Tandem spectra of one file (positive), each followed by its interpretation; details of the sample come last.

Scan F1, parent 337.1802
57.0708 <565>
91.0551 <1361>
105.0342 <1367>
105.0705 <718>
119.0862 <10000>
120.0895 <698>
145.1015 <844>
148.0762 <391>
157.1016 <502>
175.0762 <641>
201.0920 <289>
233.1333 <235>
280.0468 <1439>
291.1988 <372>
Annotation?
Likely formula C22H24O3 ([M+H]+, ion C22H25O3+). Confidence 0.80. Observed at 27.5 min.
Assigned peaks: 57.0708 C4H9+ | 91.0551 C7H7+ | 105.0342 C7H5O+ | 105.0705 C8H9+ | 119.0862 C9H11+ | 145.1015 C11H13+ (C11H12O3 lost) | 157.1016 C12H13+ (C10H12O3 lost) | 175.0762 C11H11O2+ (C11H14O lost)

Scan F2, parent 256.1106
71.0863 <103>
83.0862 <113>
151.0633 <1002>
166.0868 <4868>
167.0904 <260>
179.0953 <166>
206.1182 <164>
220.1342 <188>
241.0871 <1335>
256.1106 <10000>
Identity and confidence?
Ion formula probably C13H19ClNO2+. Confidence 0.58. Observed at 27.6 min.
Assigned peaks: 151.0633 C8H9NO2+• | 166.0868 C9H12NO2+ (C4H7Cl lost) | 241.0871 C12H16ClNO2+• | 256.1106 precursor
Ranked candidates for C13H18ClNO2 [M+H]+: CN(C)c1ccc(C(=O)OCCCCCl)cc1 (in silico) 14% | not listed 86%

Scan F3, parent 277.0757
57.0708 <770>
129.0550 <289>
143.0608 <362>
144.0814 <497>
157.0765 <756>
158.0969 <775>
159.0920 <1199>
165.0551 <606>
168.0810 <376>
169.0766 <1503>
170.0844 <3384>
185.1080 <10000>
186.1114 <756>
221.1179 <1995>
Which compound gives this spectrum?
Ranked ion formulas (unconfirmed): C12H13N4O2S+ (score 0.70, explains 74%). Top candidate: [M+H]+ of C12H12N4O2S. If C12H13N4O2S+: assigned ions: 185.1080 C12H13N2+, 169.0766 C11H9N2+, 159.0920 C10H11N2+, 158.0969 C11H12N+, 157.0765 C10H9N2+, 144.0814 C10H10N+, 57.0708 C4H9+. Observed at 27.7 min.

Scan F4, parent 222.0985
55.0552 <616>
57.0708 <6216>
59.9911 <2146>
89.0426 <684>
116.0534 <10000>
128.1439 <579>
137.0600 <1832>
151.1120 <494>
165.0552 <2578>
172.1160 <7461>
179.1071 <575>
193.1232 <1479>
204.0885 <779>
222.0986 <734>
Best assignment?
[M+H]+ of C9H19NOS2; a weak lead is hydroxy N,N-dibutylcarbamodithioate, CCCCN(CCCC)C(=S)SO or something close to it. Likely class: Organonitrogen compounds. Confidence 0.51. Observed at 27.9 min.
Assigned peaks: 55.0552 C4H7+ (C5H13NOS2 lost) | 57.0708 C4H9+ (C5H11NOS2 lost) | 59.9911 CH2NS+ (C8H18OS lost) | 89.0426 C4H9S+ (C5H11NOS lost) | 116.0534 C5H10NS+ (C4H10OS lost) | 128.1439 C8H18N+ (CH2OS2 lost) | 172.1160 C9H18NS+ (H2OS lost) | 204.0885 C9H18NS2+ (H2O lost) | 222.0986 precursor
Ranked candidates for C9H19NOS2 [M+H]+: hydroxy N,N-dibutylcarbamodithioate, CCCCN(CCCC)C(=S)SO 37% | not listed 63%

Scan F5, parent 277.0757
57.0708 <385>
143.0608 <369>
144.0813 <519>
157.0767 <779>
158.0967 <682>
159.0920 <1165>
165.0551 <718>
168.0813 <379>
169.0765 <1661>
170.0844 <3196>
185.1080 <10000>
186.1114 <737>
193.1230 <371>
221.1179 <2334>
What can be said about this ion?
Ranked ion formulas (unconfirmed): C12H13N4O2S+ (score 0.79, explains 67%). Top candidate: [M+H]+ of C12H12N4O2S. If C12H13N4O2S+: fragment formulas: 185.1080 C12H13N2+, 169.0765 C11H9N2+, 159.0920 C10H11N2+, 158.0967 C11H12N+, 157.0767 C10H9N2+, 144.0813 C10H10N+. Observed at 28.1 min.

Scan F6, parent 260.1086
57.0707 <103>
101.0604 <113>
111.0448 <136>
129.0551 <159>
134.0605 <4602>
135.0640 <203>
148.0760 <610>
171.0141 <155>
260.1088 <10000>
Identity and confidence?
Ranked ion formulas (unconfirmed): C15H15FNO2+ (score 0.38, explains 77%). Observed at 28.3 min.

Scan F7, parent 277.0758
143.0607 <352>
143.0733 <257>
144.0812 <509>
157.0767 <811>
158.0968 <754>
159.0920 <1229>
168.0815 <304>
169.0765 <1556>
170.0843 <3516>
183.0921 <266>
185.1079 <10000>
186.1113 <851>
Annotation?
Likely calcium adduct ion: CaC14H13N4+. Confidence 0.53. Observed at 28.8 min.

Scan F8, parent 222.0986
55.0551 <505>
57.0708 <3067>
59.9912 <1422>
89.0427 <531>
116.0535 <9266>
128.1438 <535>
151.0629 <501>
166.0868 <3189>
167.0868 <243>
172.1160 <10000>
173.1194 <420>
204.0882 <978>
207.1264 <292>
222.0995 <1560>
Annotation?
[M+H]+ of C9H19NOS2; a weak lead is hydroxy N,N-dibutylcarbamodithioate, CCCCN(CCCC)C(=S)SO or something close to it. Likely class: Organonitrogen compounds. Confidence 0.51. Observed at 28.8 min.
Assigned peaks: 55.0551 C4H7+ (C5H13NOS2 lost) | 57.0708 C4H9+ (C5H11NOS2 lost) | 59.9912 CH2NS+ (C8H18OS lost) | 89.0427 C4H9S+ (C5H11NOS lost) | 116.0535 C5H10NS+ (C4H10OS lost) | 128.1438 C8H18N+ (CH2OS2 lost) | 151.0629 C6H15S2+ (C3H5NO lost) | 172.1160 C9H18NS+ (H2OS lost) | 204.0882 C9H18NS2+ (H2O lost) | 222.0995 precursor
Ranked candidates for C9H19NOS2 [M+H]+: hydroxy N,N-dibutylcarbamodithioate, CCCCN(CCCC)C(=S)SO 37% | not listed 63%

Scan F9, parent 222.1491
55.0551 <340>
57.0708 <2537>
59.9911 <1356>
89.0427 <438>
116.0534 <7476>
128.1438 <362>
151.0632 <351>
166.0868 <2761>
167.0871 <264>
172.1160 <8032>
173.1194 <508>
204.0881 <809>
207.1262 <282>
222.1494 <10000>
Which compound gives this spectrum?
Composition C13H20NO2+; not identified further. This scan alone may not settle the call. Some main peaks are unassigned, so the spectrum may be mixed. Observed at 28.9 min.

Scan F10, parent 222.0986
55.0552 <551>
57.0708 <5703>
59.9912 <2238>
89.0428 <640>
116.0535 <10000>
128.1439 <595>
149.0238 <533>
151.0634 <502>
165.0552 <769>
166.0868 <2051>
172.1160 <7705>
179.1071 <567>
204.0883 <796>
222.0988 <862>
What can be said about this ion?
[M+H]+ of C9H19NOS2; a weak lead is hydroxy N,N-dibutylcarbamodithioate, CCCCN(CCCC)C(=S)SO or something close to it. Likely class: Organonitrogen compounds. Confidence 0.51. Observed at 29.3 min.
Assigned peaks: 55.0552 C4H7+ (C5H13NOS2 lost) | 57.0708 C4H9+ (C5H11NOS2 lost) | 59.9912 CH2NS+ (C8H18OS lost) | 89.0428 C4H9S+ (C5H11NOS lost) | 116.0535 C5H10NS+ (C4H10OS lost) | 128.1439 C8H18N+ (CH2OS2 lost) | 172.1160 C9H18NS+ (H2OS lost) | 204.0883 C9H18NS2+ (H2O lost) | 222.0988 precursor
Ranked candidates for C9H19NOS2 [M+H]+: hydroxy N,N-dibutylcarbamodithioate, CCCCN(CCCC)C(=S)SO 37% | not listed 63%

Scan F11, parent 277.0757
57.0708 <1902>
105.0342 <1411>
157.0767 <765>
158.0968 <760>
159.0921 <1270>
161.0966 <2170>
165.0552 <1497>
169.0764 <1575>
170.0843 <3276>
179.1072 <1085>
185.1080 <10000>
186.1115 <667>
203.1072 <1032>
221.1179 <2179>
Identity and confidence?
Ranked ion formulas (unconfirmed): C12H13N4O2S+ (score 0.77, explains 79%). Top candidate: [M+H]+ of C12H12N4O2S. If C12H13N4O2S+: peaks explained: 185.1080 C12H13N2+, 169.0764 C11H9N2+, 159.0921 C10H11N2+, 158.0968 C11H12N+, 157.0767 C10H9N2+, 105.0342 C7H5O+, 57.0708 C4H9+. Observed at 29.5 min.

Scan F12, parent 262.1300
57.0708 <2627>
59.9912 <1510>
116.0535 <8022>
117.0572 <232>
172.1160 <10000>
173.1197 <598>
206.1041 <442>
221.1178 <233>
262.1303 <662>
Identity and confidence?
Likely formula C12H23NOS2 ([M+H]+, ion C12H24NOS2+). Confidence 0.85. Observed at 29.6 min.
Assigned peaks: 57.0708 C4H9+ | 59.9912 CH2NS+ | 116.0535 C5H10NS+ (C7H14OS lost) | 172.1160 C9H18NS+ (C3H6OS lost) | 206.1041 C9H20NS2+ (C3H4O lost) | 262.1303 precursor
Ranked candidates for C12H23NOS2 [M+H]+: CCCCN(CCCC)C(=S)SCC(C)=O (in silico) 15% | CCCCN(CCCC)C(=S)SCC1CO1 (in silico) 3% | not listed 82%

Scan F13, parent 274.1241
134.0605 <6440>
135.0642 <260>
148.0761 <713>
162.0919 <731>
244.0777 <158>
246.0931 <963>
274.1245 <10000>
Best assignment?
Mass differences fit C2H4 to 246.0931. Ranked ion formulas (unconfirmed): C16H17FNO2+ (score 0.51, explains 89%); C19H16NO+ (score 0.47, explains 89%). Top candidate: [M+H]+ of C16H16FNO2. If C16H17FNO2+: main product ions: 246.0931 C14H13FNO2+, 162.0919 C10H12NO+, 148.0761 C9H10NO+, 134.0605 C8H8NO+. Observed at 29.8 min.

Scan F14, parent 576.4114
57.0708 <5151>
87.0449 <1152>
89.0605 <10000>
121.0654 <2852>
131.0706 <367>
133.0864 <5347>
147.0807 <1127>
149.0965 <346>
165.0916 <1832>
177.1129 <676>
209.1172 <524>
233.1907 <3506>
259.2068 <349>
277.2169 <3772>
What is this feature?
[M+NH4]+ of C30H54O9; a weak lead is Anapoe-X-114, CC(C)(C)CC(C)(C)c1ccc(OCCOCCOCCOCCOCCOCCOCCOCCO)cc1 or something close to it. Confidence 0.52. Observed at 30.0 min.
Assigned peaks: 57.0708 C4H9+ | 87.0449 C4H7O2+ | 89.0605 C4H9O2+ | 121.0654 C8H9O+ | 133.0864 C6H13O3+ | 147.0807 C10H11O+ | 165.0916 C10H13O2+ | 177.1129 C8H17O4+ | 233.1907 C16H25O+ | 277.2169 C18H29O2+
Ranked candidates for C30H54O9 [M+NH4]+: Anapoe-X-114, CC(C)(C)CC(C)(C)c1ccc(OCCOCCOCCOCCOCCOCCOCCOCCO)cc1 33% | CCCCCCCCc1ccc(OCCOCCOCCOCCOCCOCCOCCOCCO)cc1 11% | not listed 56%

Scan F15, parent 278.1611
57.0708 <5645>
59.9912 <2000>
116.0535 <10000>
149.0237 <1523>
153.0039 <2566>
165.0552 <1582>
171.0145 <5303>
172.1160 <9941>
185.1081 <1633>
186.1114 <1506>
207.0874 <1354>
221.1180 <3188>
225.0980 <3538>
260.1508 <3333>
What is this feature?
Likely formula C13H27NOS2 ([M+H]+, ion C13H28NOS2+). Confidence 0.87. Observed at 30.0 min.
Assigned peaks: 57.0708 C4H9+ | 59.9912 CH2NS+ | 116.0535 C5H10NS+ (C8H18OS lost) | 172.1160 C9H18NS+ (C4H10OS lost) | 260.1508 C13H26NS2+ (H2O lost)

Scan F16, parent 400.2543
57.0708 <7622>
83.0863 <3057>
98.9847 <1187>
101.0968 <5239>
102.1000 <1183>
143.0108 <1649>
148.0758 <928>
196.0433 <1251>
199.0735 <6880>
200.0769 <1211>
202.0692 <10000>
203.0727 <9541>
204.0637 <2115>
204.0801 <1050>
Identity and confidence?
Ion formula probably C18H40O7P+. What was isolated is the M+1 isotope of that ion. Observed at 30.1 min.

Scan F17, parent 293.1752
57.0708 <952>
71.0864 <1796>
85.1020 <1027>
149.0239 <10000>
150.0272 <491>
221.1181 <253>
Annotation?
[M+H]+ of C17H24O4; a weak lead is 2-nonoxycarbonylbenzoic acid, CCCCCCCCCOC(=O)c1ccccc1C(=O)O or something close to it. Likely class: Benzene and substituted derivatives. Confidence 0.50. Observed at 30.3 min.
Assigned peaks: 57.0708 C4H9+ | 71.0864 C5H11+ | 85.1020 C6H13+ | 149.0239 C8H5O3+ (C9H20O lost)
Ranked candidates for C17H24O4 [M+H]+: monoisononyl phthalate, CC(C)CCCCCCOC(=O)c1ccccc1C(=O)O 11% | 2-nonoxycarbonylbenzoic acid, CCCCCCCCCOC(=O)c1ccccc1C(=O)O 9% | not listed 80%

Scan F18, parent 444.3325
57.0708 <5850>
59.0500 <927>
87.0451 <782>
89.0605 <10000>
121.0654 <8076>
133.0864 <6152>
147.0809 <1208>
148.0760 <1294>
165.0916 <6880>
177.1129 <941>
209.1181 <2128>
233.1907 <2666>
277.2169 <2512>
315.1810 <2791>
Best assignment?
[M+NH4]+ of C24H42O6; a weak lead is CC(C)(C)CC(C)(C)c1ccc(OCCOCCOCCOCCOCCO)cc1 or something close to it. Likely class: Benzene and substituted derivatives. Confidence 0.52. Observed at 30.3 min.
Assigned peaks: 57.0708 C4H9+ | 59.0500 C3H7O+ | 87.0451 C4H7O2+ | 121.0654 C8H9O+ | 147.0809 C10H11O+ | 165.0916 C10H13O2+ | 209.1181 C12H17O3+ | 233.1907 C16H25O+ | 315.1810 C16H27O6+ (C8H19N lost)
Ranked candidates for C24H42O6 [M+NH4]+: CC(C)(C)CC(C)(C)c1ccc(OCCOCCOCCOCCOCCO)cc1 44% | not listed 56%

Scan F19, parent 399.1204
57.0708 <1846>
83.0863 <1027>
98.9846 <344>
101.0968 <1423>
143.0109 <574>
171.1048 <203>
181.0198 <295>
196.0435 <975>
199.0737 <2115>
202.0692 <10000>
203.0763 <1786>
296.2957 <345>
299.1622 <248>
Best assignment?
Ion formula probably C21H23N2O2S2+. Confidence 0.51. Observed at 30.3 min.
Assigned peaks: 57.0708 C4H9+ | 83.0863 C6H11+ | 101.0968 C6H13O+ | 196.0435 C9H10NO2S+ | 202.0692 C12H12NS+ (C9H11NO2S lost)

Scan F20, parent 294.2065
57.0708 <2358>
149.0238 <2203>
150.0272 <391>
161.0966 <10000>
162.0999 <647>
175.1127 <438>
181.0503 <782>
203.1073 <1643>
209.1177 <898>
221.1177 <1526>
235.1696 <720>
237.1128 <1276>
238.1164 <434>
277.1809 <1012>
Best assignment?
Likely formula C17H24O3 ([M+NH4]+, ion C17H28NO3+). Confidence 0.85. Observed at 30.6 min.
Assigned peaks: 57.0708 C4H9+ | 149.0238 C8H5O3+ (C9H23N lost) | 161.0966 C11H13O+ (C6H15NO2 lost) | 175.1127 C12H15O+ (C5H13NO2 lost) | 209.1177 C12H17O3+ (C5H11N lost) | 221.1177 C13H17O3+ (C4H11N lost) | 277.1809 C17H25O3+ (NH3 lost)

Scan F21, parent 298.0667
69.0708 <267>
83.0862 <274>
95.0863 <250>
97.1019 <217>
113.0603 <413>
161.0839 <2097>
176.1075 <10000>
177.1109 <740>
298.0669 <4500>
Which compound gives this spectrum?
Ranked ion formulas (unconfirmed): C14H17ClNO2S+ (score 0.85, explains 82%). Top candidate: [M+H]+ of C14H16ClNO2S. If C14H17ClNO2S+: fragment formulas: 176.1075 C11H14NO+, 113.0603 C6H9O2+. Observed at 30.9 min.

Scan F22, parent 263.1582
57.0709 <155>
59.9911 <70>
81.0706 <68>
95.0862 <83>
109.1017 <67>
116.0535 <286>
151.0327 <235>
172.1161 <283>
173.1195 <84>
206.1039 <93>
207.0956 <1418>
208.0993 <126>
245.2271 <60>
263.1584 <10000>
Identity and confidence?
Likely formula C15H22N2S ([M+H]+, ion C15H23N2S+). Confidence 0.77. Observed at 31.2 min.
Assigned peaks: 57.0709 C4H9+ | 59.9911 CH2NS+ | 81.0706 C6H9+ (C9H14N2S lost) | 95.0862 C7H11+ (C8H12N2S lost) | 109.1017 C8H13+ (C7H10N2S lost) | 116.0535 C5H10NS+ (C10H13N lost) | 151.0327 C7H7N2S+ (C8H16 lost) | 172.1161 C9H18NS+ (C6H5N lost) | 207.0956 C11H15N2S+ (C4H8 lost) | 263.1584 precursor
Ranked candidates for C15H22N2S [M+H]+: N,N-dibutyl-1,3-benzothiazol-2-amine, CCCCN(CCCC)c1nc2ccccc2s1 26% | N,N-bis(2-methylpropyl)-1,3-benzothiazol-2-amine, CC(C)CN(CC(C)C)c1nc2ccccc2s1 4% | not listed 70%

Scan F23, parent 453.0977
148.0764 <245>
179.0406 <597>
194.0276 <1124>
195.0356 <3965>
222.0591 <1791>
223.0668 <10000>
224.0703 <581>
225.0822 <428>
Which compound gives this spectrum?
Reads as siloxane background ion. Confidence 0.95. Observed at 31.3 min.

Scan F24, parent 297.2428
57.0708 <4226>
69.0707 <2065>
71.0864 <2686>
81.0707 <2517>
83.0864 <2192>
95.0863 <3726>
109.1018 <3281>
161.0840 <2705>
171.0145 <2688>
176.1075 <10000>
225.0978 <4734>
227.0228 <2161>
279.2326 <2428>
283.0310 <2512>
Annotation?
Composition C18H33O3+; not identified further. Some main peaks are unassigned, so the spectrum may be mixed. Observed at 31.4 min.

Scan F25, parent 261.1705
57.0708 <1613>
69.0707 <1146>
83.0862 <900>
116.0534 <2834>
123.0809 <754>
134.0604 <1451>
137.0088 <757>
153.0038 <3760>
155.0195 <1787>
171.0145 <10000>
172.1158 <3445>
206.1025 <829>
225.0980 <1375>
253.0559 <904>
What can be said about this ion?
By mass alone: 83.0862 C6H11+, 69.0707 C5H9+, 57.0708 C4H9+. Observed at 31.4 min.

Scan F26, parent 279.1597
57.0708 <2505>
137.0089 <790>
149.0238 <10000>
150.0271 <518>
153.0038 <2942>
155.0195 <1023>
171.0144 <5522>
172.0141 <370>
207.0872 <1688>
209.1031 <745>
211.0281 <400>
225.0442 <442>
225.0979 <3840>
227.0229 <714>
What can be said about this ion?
Likely formula C16H22O4 ([M+H]+, ion C16H23O4+). Some main peaks are unassigned, so the spectrum may be mixed. Observed at 31.5 min.

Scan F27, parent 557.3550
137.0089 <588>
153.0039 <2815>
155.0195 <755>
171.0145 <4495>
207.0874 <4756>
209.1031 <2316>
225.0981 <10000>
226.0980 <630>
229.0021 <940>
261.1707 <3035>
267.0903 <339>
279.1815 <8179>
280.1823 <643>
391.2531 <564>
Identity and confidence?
The ion at 279.1815 would be the monomer if this is a proton-bound dimer. Ranked ion formulas (unconfirmed): C27H49N4O8+ (score 0.16, explains 98%). Observed at 32.7 min.

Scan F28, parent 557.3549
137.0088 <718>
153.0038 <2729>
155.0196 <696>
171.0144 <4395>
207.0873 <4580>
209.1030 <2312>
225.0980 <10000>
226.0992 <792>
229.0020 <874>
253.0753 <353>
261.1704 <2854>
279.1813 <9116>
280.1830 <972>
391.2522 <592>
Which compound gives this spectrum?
The ion at 279.1813 would be the monomer if this is a proton-bound dimer. Ranked ion formulas (unconfirmed): C27H49N4O8+ (score 0.12, explains 100%). Observed at 34.0 min.

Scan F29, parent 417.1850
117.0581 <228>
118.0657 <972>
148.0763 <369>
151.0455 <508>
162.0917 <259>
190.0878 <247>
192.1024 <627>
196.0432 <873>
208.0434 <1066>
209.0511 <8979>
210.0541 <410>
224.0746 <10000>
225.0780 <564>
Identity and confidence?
Likely formula C22H28N2O4S ([M+H]+, ion C22H29N2O4S+). Confidence 0.73. Observed at 34.8 min.
Assigned peaks: 118.0657 C8H8N+ | 192.1024 C11H14NO2+ | 196.0432 C9H10NO2S+ | 208.0434 C10H10NO2S+ | 209.0511 C10H11NO2S+• | 224.0746 C11H14NO2S+ (C11H15NO2 lost)

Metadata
This injection: method: hydroxyl derivatization; run type: blank
Dataset: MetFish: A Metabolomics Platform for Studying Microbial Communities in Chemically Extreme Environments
